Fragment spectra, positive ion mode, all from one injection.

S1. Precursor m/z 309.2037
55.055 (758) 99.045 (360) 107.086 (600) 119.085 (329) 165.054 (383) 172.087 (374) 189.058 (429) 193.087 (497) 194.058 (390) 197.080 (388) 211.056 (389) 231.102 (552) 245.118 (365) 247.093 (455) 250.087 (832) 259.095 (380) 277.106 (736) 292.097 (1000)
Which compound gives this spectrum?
Low-mass fragments fit 119.085 C9H11+, 107.086 C8H11+, 99.045 C5H7O2+, 55.055 C4H7+. No confident formula. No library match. Retention time: 8.5 min.

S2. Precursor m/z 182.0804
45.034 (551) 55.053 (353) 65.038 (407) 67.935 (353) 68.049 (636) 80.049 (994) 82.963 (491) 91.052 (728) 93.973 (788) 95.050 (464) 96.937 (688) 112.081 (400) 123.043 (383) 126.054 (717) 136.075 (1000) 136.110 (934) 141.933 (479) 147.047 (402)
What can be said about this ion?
C9H12NO3+; most likely C9H11NO3 as [M+H]+. No structure assigned. Retention time: 8.5 min.

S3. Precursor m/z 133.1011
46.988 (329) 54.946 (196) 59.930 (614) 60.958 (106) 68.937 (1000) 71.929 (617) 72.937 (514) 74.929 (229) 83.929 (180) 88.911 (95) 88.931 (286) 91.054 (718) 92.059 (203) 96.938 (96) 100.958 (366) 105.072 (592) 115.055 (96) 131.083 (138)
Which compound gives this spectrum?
Best ion formula, uncertain: C10H13+. May be an in-source fragment. Some main peaks are unassigned, so the spectrum may be mixed. Retention time: 8.5 min.

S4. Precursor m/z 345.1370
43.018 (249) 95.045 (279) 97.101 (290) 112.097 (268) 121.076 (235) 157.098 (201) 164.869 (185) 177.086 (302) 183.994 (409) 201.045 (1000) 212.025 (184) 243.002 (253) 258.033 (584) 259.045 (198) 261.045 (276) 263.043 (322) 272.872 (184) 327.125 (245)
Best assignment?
C19H22ClN2O2+; most likely C19H21ClN2O2 as [M+H]+. No structure assigned. Retention time: 8.5 min.

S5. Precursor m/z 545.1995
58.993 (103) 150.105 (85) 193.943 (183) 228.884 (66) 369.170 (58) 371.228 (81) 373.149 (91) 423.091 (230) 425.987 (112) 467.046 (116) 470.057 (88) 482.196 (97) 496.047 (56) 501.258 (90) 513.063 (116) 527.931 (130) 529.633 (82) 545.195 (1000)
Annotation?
Best ion formula, uncertain: C26H34NaO11+. Retention time: 8.6 min.

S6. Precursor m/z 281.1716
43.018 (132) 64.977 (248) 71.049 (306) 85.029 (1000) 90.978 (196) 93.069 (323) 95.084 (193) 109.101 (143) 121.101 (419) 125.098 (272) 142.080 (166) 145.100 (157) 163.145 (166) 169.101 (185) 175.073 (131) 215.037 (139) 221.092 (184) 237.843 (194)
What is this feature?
Best ion formula, uncertain: C14H26NaO4+. This spectrum alone may not be enough to confirm it. Confidence 0.53. Retention time: 8.6 min.
Assigned peaks: 43.018: C2H3O+; 71.049: C4H7O+; 85.029: C4H5O2+ (loss of C10H21NaO2); 93.069: C7H9+ (loss of C7H17NaO4); 109.101: C8H13+ (loss of C6H13NaO4); 121.101: C9H13+ (loss of C5H13NaO4); 145.100: C11H13+ (loss of C3H13NaO4)

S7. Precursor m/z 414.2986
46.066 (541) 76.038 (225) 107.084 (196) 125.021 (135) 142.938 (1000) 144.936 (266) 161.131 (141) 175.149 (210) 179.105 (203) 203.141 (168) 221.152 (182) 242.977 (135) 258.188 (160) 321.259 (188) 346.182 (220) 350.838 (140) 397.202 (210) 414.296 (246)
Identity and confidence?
Low-mass fragments fit 46.066 C2H8N+. No confident formula. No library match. Retention time: 8.6 min.

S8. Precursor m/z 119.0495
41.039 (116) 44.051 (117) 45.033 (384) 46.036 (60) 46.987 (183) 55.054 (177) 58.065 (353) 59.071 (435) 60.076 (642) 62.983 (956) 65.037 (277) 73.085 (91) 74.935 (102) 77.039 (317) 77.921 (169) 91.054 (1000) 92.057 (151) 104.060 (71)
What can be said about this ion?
The ion is C8H7O+. Some main peaks are unassigned, so the spectrum may be mixed. Retention time: 8.6 min.

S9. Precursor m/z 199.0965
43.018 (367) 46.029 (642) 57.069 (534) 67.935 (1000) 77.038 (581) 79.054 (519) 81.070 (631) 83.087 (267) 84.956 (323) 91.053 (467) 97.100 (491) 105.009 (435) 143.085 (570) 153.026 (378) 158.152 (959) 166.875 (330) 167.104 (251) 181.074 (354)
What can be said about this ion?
Best ion formula, uncertain: C10H15O4+. Some main peaks are unassigned, so the spectrum may be mixed. Retention time: 8.7 min.

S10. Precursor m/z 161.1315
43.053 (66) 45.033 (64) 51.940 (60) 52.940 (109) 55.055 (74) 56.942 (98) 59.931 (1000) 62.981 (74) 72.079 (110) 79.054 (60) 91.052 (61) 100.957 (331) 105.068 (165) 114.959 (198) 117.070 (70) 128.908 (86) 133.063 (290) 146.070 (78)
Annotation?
Best ion formula, uncertain: C12H17+. This ion alone may not settle the call. Some main peaks are unassigned, so the spectrum may be mixed. Retention time: 8.7 min.

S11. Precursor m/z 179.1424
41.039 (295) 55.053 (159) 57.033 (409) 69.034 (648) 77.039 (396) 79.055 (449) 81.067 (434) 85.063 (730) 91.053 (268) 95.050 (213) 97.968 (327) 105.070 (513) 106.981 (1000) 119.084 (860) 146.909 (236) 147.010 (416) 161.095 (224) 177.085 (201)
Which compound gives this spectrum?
Best ion formula, uncertain: C12H19O+. Retention time: 8.7 min.

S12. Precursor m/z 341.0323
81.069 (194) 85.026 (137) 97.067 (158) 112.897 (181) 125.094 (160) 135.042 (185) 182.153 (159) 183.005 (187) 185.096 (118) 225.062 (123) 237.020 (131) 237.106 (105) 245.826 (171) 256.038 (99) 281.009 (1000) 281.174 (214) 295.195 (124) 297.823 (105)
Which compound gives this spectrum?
No confident formula. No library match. Retention time: 8.7 min.

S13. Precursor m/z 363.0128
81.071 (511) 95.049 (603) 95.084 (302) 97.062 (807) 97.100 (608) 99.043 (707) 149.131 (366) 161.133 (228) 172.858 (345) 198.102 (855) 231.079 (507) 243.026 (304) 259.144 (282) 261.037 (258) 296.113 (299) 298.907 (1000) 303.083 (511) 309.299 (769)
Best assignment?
Low-mass fragments fit 161.133 C12H17+, 97.100 C7H13+, 81.071 C6H9+. No confident formula. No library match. Retention time: 8.8 min.

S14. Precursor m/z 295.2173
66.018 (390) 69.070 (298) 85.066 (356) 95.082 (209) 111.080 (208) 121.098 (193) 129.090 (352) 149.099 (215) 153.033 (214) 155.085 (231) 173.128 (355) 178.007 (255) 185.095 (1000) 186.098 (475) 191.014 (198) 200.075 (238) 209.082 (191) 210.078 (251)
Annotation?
Low-mass fragments fit 155.085 C12H11+, 85.066 C5H9O+, 69.070 C5H9+. No confident formula. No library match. Retention time: 8.8 min.

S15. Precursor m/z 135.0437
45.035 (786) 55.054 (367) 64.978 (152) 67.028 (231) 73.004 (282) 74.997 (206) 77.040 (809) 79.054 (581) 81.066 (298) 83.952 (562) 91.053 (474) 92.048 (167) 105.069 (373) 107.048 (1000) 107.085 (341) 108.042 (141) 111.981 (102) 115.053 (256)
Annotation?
C8H7O2+; most likely C8H6O2 as [M+H]+. No structure assigned. Retention time: 8.8 min.

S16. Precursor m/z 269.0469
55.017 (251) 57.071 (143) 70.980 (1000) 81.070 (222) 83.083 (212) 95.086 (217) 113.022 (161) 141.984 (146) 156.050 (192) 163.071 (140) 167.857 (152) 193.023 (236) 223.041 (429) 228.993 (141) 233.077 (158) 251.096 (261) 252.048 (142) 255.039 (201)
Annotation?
Neutral losses: CH2O2 to 223.041. Low-mass fragments fit 95.086 C7H11+, 81.070 C6H9+, 57.071 C4H9+, 55.017 C3H3O+. No confident formula. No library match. Retention time: 8.8 min.

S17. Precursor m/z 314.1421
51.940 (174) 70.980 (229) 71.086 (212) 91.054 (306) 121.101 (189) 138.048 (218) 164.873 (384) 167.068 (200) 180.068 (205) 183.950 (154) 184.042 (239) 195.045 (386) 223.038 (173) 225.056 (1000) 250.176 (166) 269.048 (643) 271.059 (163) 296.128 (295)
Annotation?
Low-mass fragments fit 121.101 C9H13+, 91.054 C7H7+, 71.086 C5H11+. No confident formula. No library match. Retention time: 8.8 min.

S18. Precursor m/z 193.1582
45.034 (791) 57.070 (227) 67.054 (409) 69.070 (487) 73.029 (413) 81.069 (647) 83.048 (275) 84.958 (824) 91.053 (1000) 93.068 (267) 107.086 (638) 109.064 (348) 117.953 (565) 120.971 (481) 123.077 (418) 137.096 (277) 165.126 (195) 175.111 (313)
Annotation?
C13H21O+; most likely C13H20O as [M+H]+. No structure assigned. Retention time: 8.8 min.

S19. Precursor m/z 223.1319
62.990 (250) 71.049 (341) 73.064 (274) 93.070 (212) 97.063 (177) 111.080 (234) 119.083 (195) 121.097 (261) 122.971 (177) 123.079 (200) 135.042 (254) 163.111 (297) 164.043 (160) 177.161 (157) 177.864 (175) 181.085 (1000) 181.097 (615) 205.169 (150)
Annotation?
Best ion formula, uncertain: C13H19O3+. Some main peaks are unassigned, so the spectrum may be mixed. Retention time: 8.8 min.

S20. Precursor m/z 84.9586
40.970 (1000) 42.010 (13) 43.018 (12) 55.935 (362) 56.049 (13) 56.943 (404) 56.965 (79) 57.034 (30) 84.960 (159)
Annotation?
Reads as inorganic or metal-containing ion. Confidence 0.80. Retention time: 8.9 min.

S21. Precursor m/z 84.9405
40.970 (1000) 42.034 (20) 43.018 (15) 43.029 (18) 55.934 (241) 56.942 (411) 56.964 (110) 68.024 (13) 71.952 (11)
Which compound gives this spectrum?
Reads as inorganic or metal-containing ion. Confidence 0.80. Retention time: 8.9 min.

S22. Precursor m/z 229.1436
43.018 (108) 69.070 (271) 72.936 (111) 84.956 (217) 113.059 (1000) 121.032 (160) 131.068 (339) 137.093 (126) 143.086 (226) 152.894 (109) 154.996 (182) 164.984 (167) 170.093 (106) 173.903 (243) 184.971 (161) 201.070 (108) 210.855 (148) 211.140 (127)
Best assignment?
Best ion formula, uncertain: C12H21O4+. Some main peaks are unassigned, so the spectrum may be mixed. Retention time: 8.9 min.

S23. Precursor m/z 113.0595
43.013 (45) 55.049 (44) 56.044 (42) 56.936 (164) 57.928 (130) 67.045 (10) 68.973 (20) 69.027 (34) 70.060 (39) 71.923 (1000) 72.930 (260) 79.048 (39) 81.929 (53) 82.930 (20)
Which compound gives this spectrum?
Best ion formula, uncertain: C6H9O2+. Some main peaks are unassigned, so the spectrum may be mixed. Retention time: 8.9 min.

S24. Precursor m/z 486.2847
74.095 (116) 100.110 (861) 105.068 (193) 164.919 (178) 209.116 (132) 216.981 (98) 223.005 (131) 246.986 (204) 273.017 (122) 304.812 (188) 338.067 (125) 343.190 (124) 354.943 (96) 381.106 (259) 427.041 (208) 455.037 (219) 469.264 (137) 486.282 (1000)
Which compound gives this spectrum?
Low-mass fragments fit 74.095 C4H12N+. No confident formula. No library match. Retention time: 8.9 min.

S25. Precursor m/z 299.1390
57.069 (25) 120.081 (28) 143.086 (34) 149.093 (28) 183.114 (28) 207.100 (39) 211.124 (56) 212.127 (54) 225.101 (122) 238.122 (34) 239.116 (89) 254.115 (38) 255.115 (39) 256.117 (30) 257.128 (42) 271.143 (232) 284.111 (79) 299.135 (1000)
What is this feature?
Neutral losses: CO to 271.143, C2H2O to 257.128. Low-mass fragments fit 143.086 C11H11+, 120.081 C8H10N+, 57.069 C4H9+. No confident formula. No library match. Retention time: 9.0 min.

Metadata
Species: Homo sapiens
Acquired on: 6545 Q-TOF LC/MS
Method: reversed-phase LC
Dose: 5 uL injection
Dataset: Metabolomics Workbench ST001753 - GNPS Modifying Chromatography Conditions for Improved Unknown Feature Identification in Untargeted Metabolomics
